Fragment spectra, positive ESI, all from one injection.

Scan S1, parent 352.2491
'74.0976': 999 C4H12N+, '86.0987': 27, '149.0215': 34, '156.1438': 14, '279.0891': 85,
'352.2493': 679 precursor
Interpretation: Ion formula probably C20H34NO4+. This scan alone may not settle the call. Elutes at 7.5 min.

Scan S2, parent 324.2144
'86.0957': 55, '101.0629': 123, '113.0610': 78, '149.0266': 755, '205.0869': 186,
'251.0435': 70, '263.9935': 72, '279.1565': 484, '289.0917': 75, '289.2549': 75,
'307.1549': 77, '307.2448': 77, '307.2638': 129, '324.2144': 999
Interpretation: Mass differences fit C2H7N to 279.1565. Small ions: 86.0957 C5H12N+. Ranked ion formulas (unconfirmed): C18H30NO4+ (42% of fragment height). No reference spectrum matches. Elutes at 7.5 min.

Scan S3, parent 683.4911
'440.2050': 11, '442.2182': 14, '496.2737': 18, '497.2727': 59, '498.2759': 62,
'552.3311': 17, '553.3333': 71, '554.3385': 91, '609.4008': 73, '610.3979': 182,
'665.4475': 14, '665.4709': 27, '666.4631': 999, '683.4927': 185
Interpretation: Mass differences fit NH3 to 666.4631. Ranked ion formulas (unconfirmed): C43H63N4O3+ (79% of fragment height). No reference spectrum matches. Elutes at 7.6 min.

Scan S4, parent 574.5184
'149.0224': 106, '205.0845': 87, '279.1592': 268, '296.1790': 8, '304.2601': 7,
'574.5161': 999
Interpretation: The ion is C35H69NNaO3+. This ion alone may not settle the call. Elutes at 7.8 min.

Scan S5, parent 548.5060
'107.0498': 124 C7H7O+, '121.0626': 24, '149.0594': 243 C9H9O2+, '163.1132': 41, '167.0703': 192 C9H11O3+,
'205.1253': 25, '219.1721': 33, '419.3525': 782 C27H47O3+, '471.2197': 27, '475.4181': 865,
'489.2484': 57, '531.3958': 102, '531.4692': 121, '548.5040': 999 precursor
Interpretation: The ion is C35H66NO3+. Likely class: Fatty Acyls. This scan alone may not settle the call. Elutes at 8.3 min.

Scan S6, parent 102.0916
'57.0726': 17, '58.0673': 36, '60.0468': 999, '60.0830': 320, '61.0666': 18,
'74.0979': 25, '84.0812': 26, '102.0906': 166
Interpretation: Ion formula probably C5H12NO+. Elutes at 8.4 min.

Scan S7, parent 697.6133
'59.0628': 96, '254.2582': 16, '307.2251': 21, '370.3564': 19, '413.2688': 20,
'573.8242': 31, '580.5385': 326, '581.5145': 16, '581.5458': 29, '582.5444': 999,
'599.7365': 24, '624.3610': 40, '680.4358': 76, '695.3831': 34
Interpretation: Likely inorganic or metal-containing ion. Elutes at 8.7 min.

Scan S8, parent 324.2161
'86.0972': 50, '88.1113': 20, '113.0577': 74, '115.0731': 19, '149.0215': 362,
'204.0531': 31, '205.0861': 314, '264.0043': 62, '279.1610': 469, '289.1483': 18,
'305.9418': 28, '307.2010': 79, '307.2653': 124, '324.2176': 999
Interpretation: Ion formula probably C18H30NO4+. The call may need more than this one scan. Elutes at 9.6 min.

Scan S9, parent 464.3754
'74.0975': 540 C4H12N+, '88.1146': 17, '147.0639': 10, '149.0228': 19, '207.0390': 11,
'223.0610': 11, '341.0034': 8, '341.0197': 14, '343.0186': 38, '429.0964': 18,
'431.0890': 31, '447.1177': 75, '447.3488': 9, '464.3754': 999 precursor
Interpretation: Ion formula probably C28H50NO4+. Likely class: Steroids and steroid derivatives. Elutes at 9.8 min.

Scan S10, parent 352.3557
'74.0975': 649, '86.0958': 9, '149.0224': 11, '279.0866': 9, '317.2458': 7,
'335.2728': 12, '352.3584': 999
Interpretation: Small ions: 74.0975 C4H12N+. Ranked ion formulas (unconfirmed): C23H46NO+ (70% of fragment height). The first would be C23H45NO as [M+H]+. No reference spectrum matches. Elutes at 10.3 min.

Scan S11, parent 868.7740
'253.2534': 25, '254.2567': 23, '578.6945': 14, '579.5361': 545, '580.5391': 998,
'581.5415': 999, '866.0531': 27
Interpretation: Ion formula probably C53H103O8+. What was isolated is the M+1 isotope of that ion. Elutes at 10.9 min.

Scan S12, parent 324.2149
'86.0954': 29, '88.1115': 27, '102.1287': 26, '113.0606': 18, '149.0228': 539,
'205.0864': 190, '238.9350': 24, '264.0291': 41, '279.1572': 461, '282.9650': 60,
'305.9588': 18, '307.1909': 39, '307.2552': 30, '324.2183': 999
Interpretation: Mass differences fit C2H7N to 279.1572. Small ions: 88.1115 C5H14N+, 86.0954 C5H12N+. Ranked ion formulas (unconfirmed): C18H30NO4+ (58% of fragment height). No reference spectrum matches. Elutes at 11.2 min.

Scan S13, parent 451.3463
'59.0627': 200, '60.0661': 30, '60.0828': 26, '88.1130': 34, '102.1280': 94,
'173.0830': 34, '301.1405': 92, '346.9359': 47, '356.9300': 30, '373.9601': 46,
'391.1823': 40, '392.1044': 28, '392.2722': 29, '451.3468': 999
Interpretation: Mass differences fit C3H9N to 392.2722. Small ions: 102.1280 C6H16N+, 88.1130 C5H14N+. No confident formula. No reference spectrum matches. Elutes at 11.3 min.

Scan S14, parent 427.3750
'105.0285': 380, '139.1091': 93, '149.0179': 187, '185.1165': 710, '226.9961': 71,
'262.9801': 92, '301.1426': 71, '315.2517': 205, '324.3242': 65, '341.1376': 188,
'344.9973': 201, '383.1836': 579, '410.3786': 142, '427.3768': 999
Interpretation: C26H51O4+; most likely C26H50O4 as [M+H]+. No structure assigned. Elutes at 12.0 min.

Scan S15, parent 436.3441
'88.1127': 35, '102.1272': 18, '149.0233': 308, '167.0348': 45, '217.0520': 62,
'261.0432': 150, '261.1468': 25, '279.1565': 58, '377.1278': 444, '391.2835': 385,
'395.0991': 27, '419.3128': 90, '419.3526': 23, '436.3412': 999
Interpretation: Mass differences fit C2H7N to 391.2835. Small ions: 88.1127 C5H14N+. No confident formula. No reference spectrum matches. Elutes at 12.0 min.

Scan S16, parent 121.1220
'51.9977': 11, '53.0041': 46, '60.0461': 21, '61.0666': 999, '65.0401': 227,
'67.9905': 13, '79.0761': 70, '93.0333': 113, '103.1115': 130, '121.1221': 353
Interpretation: Ion formula probably C6H17O2+. Elutes at 12.2 min.

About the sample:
Source: Homo sapiens
Run type: standard
Method: reversed-phase LC-MS positive mode QTOF
Material: lipid standards
Study: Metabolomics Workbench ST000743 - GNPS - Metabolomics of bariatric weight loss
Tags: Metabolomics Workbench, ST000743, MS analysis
